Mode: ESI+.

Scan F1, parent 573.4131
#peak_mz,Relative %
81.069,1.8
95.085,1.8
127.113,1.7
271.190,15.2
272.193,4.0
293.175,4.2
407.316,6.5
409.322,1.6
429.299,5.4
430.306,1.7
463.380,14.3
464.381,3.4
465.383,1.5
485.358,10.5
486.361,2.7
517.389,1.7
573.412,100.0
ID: Ion formula probably C33H58NaO6+. Retention 10.9 min.
Fragment ions: 95.085 = C7H11+ | 127.113 = C8H15O+ | 271.190 = C15H27O4+ | 293.175 = C17H25O4+ | 407.316 = C25H43O4+ | 429.299 = C25H42NaO4+ | 430.306 = C25H43NaO4+• | 463.380 = C29H51O4+ | 573.412 = C33H58NaO6+ (precursor)

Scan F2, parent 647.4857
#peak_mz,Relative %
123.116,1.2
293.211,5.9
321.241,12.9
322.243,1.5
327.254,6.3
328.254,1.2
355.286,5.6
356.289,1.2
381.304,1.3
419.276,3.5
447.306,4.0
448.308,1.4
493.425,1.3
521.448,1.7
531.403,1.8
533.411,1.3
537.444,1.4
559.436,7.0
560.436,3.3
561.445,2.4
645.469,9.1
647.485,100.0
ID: Ion formula probably C37H68NaO7+. A better scan would help confirm this. Retention 11.1 min.
Fragment ions: 293.211 = C18H29O3+ | 321.241 = C18H34NaO3+ | 327.254 = C19H35O4+ | 355.286 = C21H39O4+ | 419.276 = C23H40NaO5+ | 531.403 = C31H56NaO5+ | 647.485 = C37H68NaO7+ (precursor)

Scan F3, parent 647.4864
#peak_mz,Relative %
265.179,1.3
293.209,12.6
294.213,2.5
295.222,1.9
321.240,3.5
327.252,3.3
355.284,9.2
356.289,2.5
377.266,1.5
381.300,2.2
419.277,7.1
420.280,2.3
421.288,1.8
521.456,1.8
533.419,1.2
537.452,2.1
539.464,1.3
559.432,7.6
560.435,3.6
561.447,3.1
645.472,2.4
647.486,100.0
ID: Ion formula probably C37H68NaO7+. Retention 11.2 min.
Fragment ions: 265.179 = C16H25O3+ | 293.209 = C16H30NaO3+ | 321.240 = C18H34NaO3+ | 327.252 = C17H36NaO4+ | 355.284 = C21H39O4+ | 377.266 = C21H38NaO4+ | 381.300 = C23H41O4+ | 419.277 = C23H40NaO5+ | 533.419 = C31H58NaO5+ | 539.464 = C31H64NaO5+ | 559.432 = C33H60NaO5+ loss of C4H8O2 | 647.486 = C37H68NaO7+ (precursor)

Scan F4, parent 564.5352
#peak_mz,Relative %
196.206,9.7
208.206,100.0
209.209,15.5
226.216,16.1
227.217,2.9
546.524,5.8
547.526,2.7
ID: A weak lead: Cer 36:2;O2, C36H69NO3, [M+H]+. Retention 11.4 min.
Fragment ions: 196.206 = C13H26N+ | 208.206 = C14H26N+ | 226.216 = C14H28NO+ | 546.524 = C36H68NO2+ loss of H2O

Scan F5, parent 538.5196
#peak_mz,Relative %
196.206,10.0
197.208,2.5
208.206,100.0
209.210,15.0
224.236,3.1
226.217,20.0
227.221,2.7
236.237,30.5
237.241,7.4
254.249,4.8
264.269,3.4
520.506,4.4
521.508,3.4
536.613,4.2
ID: A weak lead: Cer 34:1;O2, C34H67NO3, [M+H]+. Retention 11.4 min.
Fragment ions: 196.206 = C13H26N+ | 208.206 = C14H26N+ | 226.217 = C14H28NO+ | 236.237 = C16H30N+ | 254.249 = C16H32NO+

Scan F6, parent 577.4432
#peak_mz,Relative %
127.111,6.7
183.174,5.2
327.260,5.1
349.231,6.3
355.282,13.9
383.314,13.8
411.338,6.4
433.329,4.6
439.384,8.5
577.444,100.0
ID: Ion formula probably C33H62NaO6+. Retention 11.7 min.
Fragment ions: 183.174 = C12H23O+ | 355.282 = C19H40NaO4+ | 383.314 = C21H44NaO4+ | 433.329 = C25H46NaO4+ | 577.444 = C33H62NaO6+ (precursor)

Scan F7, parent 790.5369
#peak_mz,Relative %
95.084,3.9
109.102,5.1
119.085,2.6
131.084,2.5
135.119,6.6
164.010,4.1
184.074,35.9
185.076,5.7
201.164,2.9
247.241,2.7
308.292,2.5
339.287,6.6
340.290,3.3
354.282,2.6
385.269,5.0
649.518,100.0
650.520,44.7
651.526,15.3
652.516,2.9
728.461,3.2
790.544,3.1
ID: Ion formula C45H77NO8P+; adduct and structure open. Retention 11.9 min.

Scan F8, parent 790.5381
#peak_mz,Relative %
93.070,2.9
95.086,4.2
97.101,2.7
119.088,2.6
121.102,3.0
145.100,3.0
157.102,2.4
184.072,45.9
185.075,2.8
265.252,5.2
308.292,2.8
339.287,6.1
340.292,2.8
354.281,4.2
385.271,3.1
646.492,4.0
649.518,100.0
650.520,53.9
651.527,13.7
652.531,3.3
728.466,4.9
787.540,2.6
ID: Ion formula C45H77NO8P+; adduct and structure open. Class: Glycerophospholipids. Retention 11.9 min.
Fragment ions: 95.086 = C7H11+ | 728.466 = C42H67NO7P+ loss of C3H10O

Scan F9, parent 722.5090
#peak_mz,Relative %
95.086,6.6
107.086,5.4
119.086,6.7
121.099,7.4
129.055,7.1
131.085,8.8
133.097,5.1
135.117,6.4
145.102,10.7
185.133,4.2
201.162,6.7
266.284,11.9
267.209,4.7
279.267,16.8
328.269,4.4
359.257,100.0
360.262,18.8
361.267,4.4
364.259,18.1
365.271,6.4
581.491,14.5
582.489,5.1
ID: Ion formula C41H73NO7P+; adduct and structure open. Retention 12.1 min.

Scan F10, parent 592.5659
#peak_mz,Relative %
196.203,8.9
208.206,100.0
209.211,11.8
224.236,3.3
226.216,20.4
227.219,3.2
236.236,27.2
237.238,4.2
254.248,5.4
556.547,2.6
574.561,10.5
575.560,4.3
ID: A weak lead: Cer 38:2;O2, C38H73NO3, [M+H]+. A better scan would help confirm this. Retention 12.1 min.
Fragment ions: 208.206 = C14H26N+ | 254.248 = C16H32NO+

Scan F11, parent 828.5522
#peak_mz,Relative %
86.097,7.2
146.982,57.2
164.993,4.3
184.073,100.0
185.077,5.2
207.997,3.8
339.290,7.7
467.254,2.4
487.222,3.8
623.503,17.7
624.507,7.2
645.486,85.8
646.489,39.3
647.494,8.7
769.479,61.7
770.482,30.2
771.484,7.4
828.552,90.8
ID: Ion formula probably C46H80NNaO8P+. Class: Glycerophospholipids. Retention 13.2 min.
Fragment ions: 86.097 = C5H12N+ | 146.982 = C2H5NaO4P+ | 164.993 = C2H7NaO5P+ | 339.290 = C21H39O3+ | 769.479 = C43H71NaO8P+ loss of C3H9N | 828.552 = C46H80NNaO8P+ (precursor)

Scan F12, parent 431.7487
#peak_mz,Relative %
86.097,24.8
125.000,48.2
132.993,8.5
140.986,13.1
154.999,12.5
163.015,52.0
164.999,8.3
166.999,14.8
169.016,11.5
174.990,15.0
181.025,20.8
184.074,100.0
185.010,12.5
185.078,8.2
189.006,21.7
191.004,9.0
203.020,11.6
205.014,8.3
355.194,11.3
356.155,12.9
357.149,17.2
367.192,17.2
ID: Small ions: 86.097 C5H12N+. Retention 13.2 min.

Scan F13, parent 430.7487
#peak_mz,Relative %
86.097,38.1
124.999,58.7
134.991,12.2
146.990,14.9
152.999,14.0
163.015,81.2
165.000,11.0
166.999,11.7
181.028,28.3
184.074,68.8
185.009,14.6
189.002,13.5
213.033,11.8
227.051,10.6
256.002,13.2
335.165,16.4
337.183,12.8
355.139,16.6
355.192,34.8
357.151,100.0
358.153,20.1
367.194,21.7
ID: Not annotated. Retention 13.3 min.

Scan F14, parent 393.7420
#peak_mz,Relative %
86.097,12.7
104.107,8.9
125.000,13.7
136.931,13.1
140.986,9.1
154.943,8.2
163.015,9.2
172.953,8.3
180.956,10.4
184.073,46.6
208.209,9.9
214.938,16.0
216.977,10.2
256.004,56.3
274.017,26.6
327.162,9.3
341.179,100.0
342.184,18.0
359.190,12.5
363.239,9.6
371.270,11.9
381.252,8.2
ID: Small ions: 104.107 C5H14NO+. Retention 13.3 min.

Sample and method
Source given for the study: food metagenome
MS platform: maXis
Material: Lobster_cooked_NS_as_to_cooking_method
Extract: ethanol-water (19:1)
Setting: solid material, frozen
Method: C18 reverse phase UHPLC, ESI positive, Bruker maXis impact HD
Dataset: GFOP - Food - Beverage - Data set 1
